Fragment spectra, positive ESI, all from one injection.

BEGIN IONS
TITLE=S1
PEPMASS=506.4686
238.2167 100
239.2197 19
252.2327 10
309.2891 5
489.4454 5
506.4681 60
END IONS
Ranked ion formulas (unconfirmed): C31H60N3O2+ 0.92. The first would be C31H59N3O2 as [M+H]+. If C31H60N3O2+: fragments: 309.2891 C19H37N2O+, 252.2327 C16H30NO+, 238.2167 C15H28NO+. tR 7.0 min.

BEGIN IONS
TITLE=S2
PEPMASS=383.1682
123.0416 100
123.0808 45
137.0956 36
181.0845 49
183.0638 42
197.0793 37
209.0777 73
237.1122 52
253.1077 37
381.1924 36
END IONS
Tentative composition C17H28NaO8+. This scan alone may not settle the call. tR 10.1 min.

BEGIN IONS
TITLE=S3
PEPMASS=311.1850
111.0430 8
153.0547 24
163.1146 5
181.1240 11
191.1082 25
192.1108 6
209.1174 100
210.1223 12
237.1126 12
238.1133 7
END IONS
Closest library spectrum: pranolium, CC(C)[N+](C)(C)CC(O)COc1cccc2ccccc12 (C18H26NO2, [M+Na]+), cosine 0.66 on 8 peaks; too weak to name it. Ranked ion formulas (unconfirmed): C17H27O5+ 0.43. Fragments with one fitting formula: 153.0547 C8H9O3+. tR 6.1 min.

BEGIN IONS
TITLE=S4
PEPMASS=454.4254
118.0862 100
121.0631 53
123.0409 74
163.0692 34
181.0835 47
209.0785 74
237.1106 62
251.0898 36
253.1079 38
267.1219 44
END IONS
Tentative composition C28H56NO3+. Much of the strong signal is not assigned to this ion. tR 10.5 min.

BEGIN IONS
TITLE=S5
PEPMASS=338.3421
83.0856 80 C6H11+
95.0854 56 C7H11+
97.1012 76 C7H13+
107.0847 50 C8H11+
109.1010 58 C8H13+
111.0799 45 C7H11O+
121.1009 60 C9H13+
135.1161 100 C10H15+
149.1316 67 C11H17+
338.3419 72 C22H44NO+ (precursor)
END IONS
C22H44NO+; most likely C22H43NO as [M+H]+. No structure assigned. Class: Fatty Acyls. Estimated probability 0.97. tR 9.9 min.

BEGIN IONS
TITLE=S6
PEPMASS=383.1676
123.0405 100
137.0566 54
181.0847 50
183.0622 76 C7H12NaO4+
209.0789 53
221.1152 40 C11H18NaO3+
237.1107 65
251.0883 32 C11H16NaO5+
255.1183 91
381.1942 53
END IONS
C17H28NaO8+; most likely C17H28O8 as [M+Na]+. No structure assigned. This scan alone may not settle the call. Estimated probability 0.82. tR 10.7 min.

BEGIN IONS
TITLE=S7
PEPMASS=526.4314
89.0594 56
123.0419 19
133.0856 100
177.1151 33 C11H15NO+•
178.1160 14
181.0850 30
195.0974 13
209.0788 36
237.1104 18
327.2024 38 C14H31O8+
END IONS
Ion formula C27H60NO8+; adduct and structure open. Class: Organooxygen compounds. This scan alone may not settle the call. Estimated probability 0.97. tR 8.1 min.

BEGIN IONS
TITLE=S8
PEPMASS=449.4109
95.0601 11 C5H7N2+
112.0863 13
163.1462 5
210.1820 3
251.2466 3
252.2326 100 C16H30NO+
253.2352 14
269.2580 50 C16H33N2O+
270.2611 11
END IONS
Tentative composition C28H53N2O2+. Estimated probability 0.76. tR 8.6 min.

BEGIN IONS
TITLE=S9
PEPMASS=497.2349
123.0441 57
137.0581 47
163.0726 49 C8H12NaO2+
181.0831 71
195.0991 56
223.0940 41 C10H16NaO4+
237.1098 100
253.1051 66 C11H18NaO5+
309.1632 43
495.2710 46
END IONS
Tentative composition C23H38NaO10+. Estimated probability 0.67. tR 10.8 min.

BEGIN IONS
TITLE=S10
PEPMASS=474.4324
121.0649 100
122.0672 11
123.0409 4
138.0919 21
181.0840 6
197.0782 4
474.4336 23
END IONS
Ranked ion formulas (unconfirmed): C31H56NO2+ 0.57. The first would be C31H55NO2 as [M+H]+. If C31H56NO2+: peaks explained: 138.0919 C8H12NO+, 121.0649 C8H9O+. tR 10.5 min.

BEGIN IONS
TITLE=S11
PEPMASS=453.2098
121.0634 46
123.0408 100
163.0703 46
207.0967 60
209.0807 42
211.0951 36 C11H15O4+
237.1097 51
249.1106 40 C14H17O4+
451.2039 48
453.2139 38 C21H34NaO9+ (precursor)
END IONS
Tentative composition C21H34NaO9+. Estimated probability 0.66. tR 11.0 min.

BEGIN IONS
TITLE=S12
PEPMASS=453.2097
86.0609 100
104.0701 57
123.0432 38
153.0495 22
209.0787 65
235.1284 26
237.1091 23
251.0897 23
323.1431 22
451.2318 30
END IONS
Tentative composition C21H34NaO9+. This scan alone may not settle the call. tR 10.4 min.

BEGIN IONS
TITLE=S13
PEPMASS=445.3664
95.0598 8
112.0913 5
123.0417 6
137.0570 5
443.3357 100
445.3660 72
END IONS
Tentative composition C27H50NaO3+. Another ion of the same compound would help confirm this. Much of the strong signal is not assigned to this ion. tR 9.4 min.

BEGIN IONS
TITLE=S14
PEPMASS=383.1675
121.0623 100 C6H10NaO+
123.0415 80
137.0539 40
163.0717 49 C8H12NaO2+
179.1054 52 C11H15O2+
181.0817 41
209.0760 84
237.1091 55
255.1152 45
381.1856 93
END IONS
C17H28NaO8+; most likely C17H28O8 as [M+Na]+. No structure assigned. This scan alone may not settle the call. Estimated probability 0.83. tR 11.2 min.

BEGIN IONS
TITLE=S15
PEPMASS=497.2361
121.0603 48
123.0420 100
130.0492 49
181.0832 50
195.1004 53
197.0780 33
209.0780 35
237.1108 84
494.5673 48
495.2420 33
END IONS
Fragments with one fitting formula: 130.0492 C5H8NO3+. tR 9.9 min.

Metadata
Acquired on: maXis
Material: synthetic N-acyl amide mixture from C12:1 fatty acid
Run type: standard
Method: LC-MS/MS positive mode, maXis Q-ToF
Title: Synthetic mixtures of acyl amides
Repository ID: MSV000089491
